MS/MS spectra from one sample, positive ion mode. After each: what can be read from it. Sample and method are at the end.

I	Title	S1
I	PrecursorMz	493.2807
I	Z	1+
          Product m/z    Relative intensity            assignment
               70.065                   4.5              C4H8N+
               72.081                   2.1
               84.081                  10.1             C5H10N+
               86.096                   2.8             C5H12N+
               91.054                   2.4
               98.096                  27.2             C6H12N+
              100.076                  16.6            C5H10NO+
              110.097                   3.2             C7H12N+
              112.112                  14.6             C7H14N+
              113.071                   4.4            C5H9N2O+
              119.049                  23.2              C8H7O+
              120.057                  16.8             C8H8O+•
              129.139                  10.7            C7H17N2+
              145.028                   2.3
              146.036                   2.0
              155.118                  50.9           C8H15N2O+
              169.134                   4.4           C9H17N2O+
              171.149                   3.0           C9H19N2O+
              212.176                   9.0          C11H22N3O+
              214.191                  10.9          C11H24N3O+
              229.202                  21.1          C11H25N4O+
              247.076                   2.5
              251.070                  31.5           C16H11O3+
              253.086                   4.9           C16H13O3+
              265.086                  67.9           C17H13O3+
              266.089                   5.3
              269.081                   4.0           C16H13O4+
              278.111                   2.2
              308.123                   2.2
              322.144                   8.3          C20H20NO3+
              348.161                   3.4
              419.197                   4.4 C25H27N2O4+ loss of C3H10N2
              450.238                   6.5 C26H32N3O4+ loss of C2H5N
              464.253                   9.3 C27H34N3O4+ loss of CH3N
              476.255                   4.5 C28H34N3O4+ loss of NH3
              493.281                 100.0           precursor
Result: [M+H]+ of C28H36N4O4; a weak lead is O=C1C2c3cc(ccc3OC2c2ccc(O)cc2)C2CC(O)=NCCCN1CCCCNCCCN2 or something close to it. Class: 2-arylbenzofuran flavonoids. It comes off at 2.7 min.
Candidates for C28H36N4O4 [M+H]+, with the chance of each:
  O=C1C2c3cc(ccc3OC2c2ccc(O)cc2)C2CC(O)=NCCCN1CCCCNCCCN2, p=0.35
  O=C1CC2NCCCNCCCCN(CCCN1)C(=O)C=Cc1ccc(O)c(c1)Oc1ccc2cc1, p=0.12
  O=C1CC2NCCCNCCCCN(CCCN1)C(=O)C1c3c(cccc32)OC1c1ccc(O)cc1, p=0.11
  O=C1CC2NCCCCNCCCN(CCCN1)C(=O)C1c3cc2ccc3OC1c1ccc(O)cc1, p=0.06
  other, p=0.36

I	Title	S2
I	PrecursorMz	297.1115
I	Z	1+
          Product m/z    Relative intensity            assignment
               70.065                   5.1
               72.081                   1.7
               84.081                   6.0
               86.097                   2.0
              100.076                  41.4
              101.079                   3.7
              107.049                   2.0
              118.086                   2.0
              123.044                  83.7             C7H7O2+
              124.047                   2.1
              130.086                   1.8
              137.060                  11.9             C8H9O2+
              139.112                   1.8
              141.065                   1.7
              145.065                  18.5             C10H9O+
              147.045                   1.7
              149.060                  36.4             C9H9O2+
              159.080                   2.3
              161.060                  20.5            C10H9O2+
              179.071                   1.6
              187.075                  41.7           C12H11O2+
              188.079                   1.5
              209.097                   7.2 C15H13O+ loss of C3H4O3
              213.091                   4.4 C14H13O2+ loss of C4H4O2
              223.113                   1.7
              227.107                   6.4 C15H15O2+ loss of C3H2O2
              233.095                   1.7
              236.085                   1.5
              237.091                   7.1 C16H13O2+ loss of C2H4O2
              251.107                  10.7 C17H15O2+ loss of CH2O2
              255.101                   7.7 C16H15O3+ loss of C2H2O
              261.090                   6.8 C18H13O2+ loss of 2 H2O
              279.101                  80.7 C18H15O3+ loss of H2O
              279.169                   6.1
              280.105                   7.7
              297.112                 100.0           precursor
Result: C18H17O4+; most likely C18H16O4 as [M+H]+. No structure assigned. It comes off at 2.7 min.
Candidates, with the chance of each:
  Oc1cc(O)cc(C=CC=CC=Cc2cc(O)cc(O)c2)c1 as [M+H]+, p=0.30
  4'-Hydroxyenterolactone, O=C1OCC(Cc2ccc(O)c(O)c2)C1Cc1cccc(O)c1 as [M+H-H2O]+, p=0.04
  other, p=0.66

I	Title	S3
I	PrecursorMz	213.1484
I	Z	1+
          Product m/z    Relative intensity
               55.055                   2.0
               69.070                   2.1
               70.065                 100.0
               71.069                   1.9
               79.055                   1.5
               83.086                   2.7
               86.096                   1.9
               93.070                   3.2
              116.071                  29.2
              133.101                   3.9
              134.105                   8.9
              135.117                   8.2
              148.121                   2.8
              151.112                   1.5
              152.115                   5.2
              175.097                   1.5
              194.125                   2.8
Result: Small ions: 135.117 C10H15+. It comes off at 2.7 min.

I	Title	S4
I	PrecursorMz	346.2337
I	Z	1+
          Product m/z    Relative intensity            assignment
               56.050                   1.9
               58.066                   1.6
               74.060                   8.6             C3H8NO+
               84.045                   2.8
               86.097                  25.8             C5H12N+
               98.096                   1.1
              101.071                  17.0            C4H9N2O+
              126.128                   1.0
              132.102                   2.2
              142.123                   5.0            C8H16NO+
              143.118                   6.1           C7H15N2O+
              169.134                   1.4
              187.144                 100.0          C9H19N2O2+
              188.148                   4.4
              215.139                  17.7         C10H19N2O3+
              245.186                   2.7
Result: [M+H]+ of C16H31N3O5; a weak lead is Thr-Leu-Ile, CCC(C)C(NC(=O)C(CC(C)C)NC(=O)C(N)C(C)O)C(=O)O or something close to it. Class: Polypeptides. It comes off at 2.7 min.
Candidates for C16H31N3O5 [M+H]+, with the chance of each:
  Thr-Ile-Ile, CCC(C)C(NC(=O)C(NC(=O)C(N)C(C)O)C(C)CC)C(=O)O, p=0.13
  Thr-Ile-Leu, CCC(C)C(NC(=O)C(N)C(C)O)C(=O)NC(CC(C)C)C(=O)O, p=0.07
  Thr-Leu-Ile, CCC(C)C(NC(=O)C(CC(C)C)NC(=O)C(N)C(C)O)C(=O)O, p=0.05
  other, p=0.75

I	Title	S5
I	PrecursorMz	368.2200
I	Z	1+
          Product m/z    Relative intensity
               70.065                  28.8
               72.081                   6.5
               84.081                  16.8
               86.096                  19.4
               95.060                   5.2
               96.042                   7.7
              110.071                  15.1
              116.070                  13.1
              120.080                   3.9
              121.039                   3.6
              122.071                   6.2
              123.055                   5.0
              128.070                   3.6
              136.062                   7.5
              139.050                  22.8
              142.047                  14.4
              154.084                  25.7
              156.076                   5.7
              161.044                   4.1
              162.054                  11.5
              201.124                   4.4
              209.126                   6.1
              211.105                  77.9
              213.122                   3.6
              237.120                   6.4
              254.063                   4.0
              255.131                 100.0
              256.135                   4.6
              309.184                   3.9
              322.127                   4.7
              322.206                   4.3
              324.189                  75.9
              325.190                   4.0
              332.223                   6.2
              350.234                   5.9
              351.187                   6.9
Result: Small ions: 156.076 C6H10N3O2+, 139.050 C6H7N2O2+, 136.062 C5H6N5+, 122.071 C6H8N3+, 116.070 C5H10NO2+, 110.071 C5H8N3+, 95.060 C5H7N2+, 86.096 C5H12N+, 84.081 C5H10N+, 72.081 C4H10N+, 70.065 C4H8N+. Often a marker: 110.071 (histidine immonium), 86.096 (leucine or isoleucine immonium), 84.081 (lysine or pipecolate immonium); isomers are possible. It comes off at 2.7 min.

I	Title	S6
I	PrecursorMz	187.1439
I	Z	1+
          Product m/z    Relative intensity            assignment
               56.050                  36.0              C3H6N+
               58.066                  37.5              C3H8N+
               69.034                   6.2              C4H5O+
               70.065                  54.4              C4H8N+
               72.081                  11.1             C4H10N+
               74.060                  22.5             C3H8NO+
               81.034                  10.9              C5H5O+
               81.070                  13.8               C6H9+
               84.044                  38.9             C4H6NO+
               85.029                   6.1             C4H5O2+
               86.060                  12.6             C4H8NO+
               86.097                  59.6             C5H12N+
               88.021                  14.8
               98.097                  11.3 C6H12N+ loss of C3H7NO2
              101.071                 100.0 C4H9N2O+ loss of C5H10O
              104.050                  64.1
              105.070                   5.2 C8H9+ loss of CH10N2O2
              118.065                  18.5
              124.112                  11.0 C8H14N+ loss of CH5NO2
              126.055                   6.0
              126.091                  15.7 C7H12NO+ loss of C2H7NO
              126.128                   4.8 C8H16N+ loss of CH3NO2
              131.086                   6.0
              132.045                  26.9
              138.055                  18.4
              142.065                   5.6
              142.123                  52.6 C8H16NO+ loss of CH3NO
              143.118                  23.9 C7H15N2O+ loss of C2H4O
              144.065                  12.3
              144.081                  12.6
              145.101                  16.4
              146.060                  86.2
              159.081                   6.9
              160.039                  84.7
              170.060                  15.5
              187.144                  42.6           precursor
Result: Ion formula probably C9H19N2O2+. This spectrum alone may not be enough to confirm it. It comes off at 2.7 min.

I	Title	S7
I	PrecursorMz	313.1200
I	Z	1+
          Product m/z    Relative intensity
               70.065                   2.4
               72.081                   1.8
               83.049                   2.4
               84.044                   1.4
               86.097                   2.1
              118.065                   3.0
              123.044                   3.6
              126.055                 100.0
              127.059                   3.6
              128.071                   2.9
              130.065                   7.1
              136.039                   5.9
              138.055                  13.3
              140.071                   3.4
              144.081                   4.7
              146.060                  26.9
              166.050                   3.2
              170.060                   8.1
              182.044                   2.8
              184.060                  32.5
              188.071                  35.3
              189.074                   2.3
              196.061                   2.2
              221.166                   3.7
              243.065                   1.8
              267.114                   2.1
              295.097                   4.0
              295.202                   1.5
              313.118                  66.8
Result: Small ions: 138.055 C7H8NO2+, 130.065 C9H8N+, 126.055 C6H8NO2+. Formula candidates: C14H21N2O4S+ (score 0.35, explains 88%). It comes off at 2.7 min.

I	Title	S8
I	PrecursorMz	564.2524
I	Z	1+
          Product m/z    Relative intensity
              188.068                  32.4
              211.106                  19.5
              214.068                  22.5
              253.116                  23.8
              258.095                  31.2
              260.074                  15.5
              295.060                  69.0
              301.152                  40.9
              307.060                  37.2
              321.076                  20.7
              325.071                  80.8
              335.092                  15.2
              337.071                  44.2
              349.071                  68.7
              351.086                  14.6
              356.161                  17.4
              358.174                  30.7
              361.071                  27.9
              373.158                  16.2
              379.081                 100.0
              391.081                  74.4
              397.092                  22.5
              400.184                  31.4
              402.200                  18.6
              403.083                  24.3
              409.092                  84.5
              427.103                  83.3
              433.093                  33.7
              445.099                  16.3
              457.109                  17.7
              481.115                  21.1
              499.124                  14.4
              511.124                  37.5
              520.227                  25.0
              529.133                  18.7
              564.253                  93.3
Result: Composition C25H39N3NaO10+; not identified further. Another ion of the same compound would help confirm this. It comes off at 2.7 min.

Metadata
Source: Homo sapiens
MS platform: Q Exactive
Study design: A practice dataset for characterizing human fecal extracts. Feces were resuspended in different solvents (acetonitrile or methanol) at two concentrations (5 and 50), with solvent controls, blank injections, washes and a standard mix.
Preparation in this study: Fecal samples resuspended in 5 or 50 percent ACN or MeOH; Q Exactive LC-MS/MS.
Sample: extract: 5% acetonitrile; material: feces
Study: Fecal characterization test dataset
Accession: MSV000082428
